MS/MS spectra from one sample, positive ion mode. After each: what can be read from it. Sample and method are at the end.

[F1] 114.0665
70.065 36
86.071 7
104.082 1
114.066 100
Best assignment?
Ion formula C4H8N3O+; adduct and structure open. Retention time: 0.3 min.

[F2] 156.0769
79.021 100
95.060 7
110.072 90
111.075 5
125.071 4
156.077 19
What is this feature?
[M+H]+ of C6H9N3O2, probably histidine, NC(Cc1c[nH]cn1)C(=O)O. Retention time: 0.3 min.

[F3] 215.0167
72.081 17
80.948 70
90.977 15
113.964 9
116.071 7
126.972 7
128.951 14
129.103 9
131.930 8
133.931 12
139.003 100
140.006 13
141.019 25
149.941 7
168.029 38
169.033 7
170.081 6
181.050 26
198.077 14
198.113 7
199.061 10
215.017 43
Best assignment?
Tentative composition C6H8NaO7+. Another ion of the same compound would help confirm this. Some main peaks are unassigned, so the spectrum may be mixed. Retention time: 0.6 min.

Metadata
Species: Homo sapiens
Instrument: Q Exactive
Study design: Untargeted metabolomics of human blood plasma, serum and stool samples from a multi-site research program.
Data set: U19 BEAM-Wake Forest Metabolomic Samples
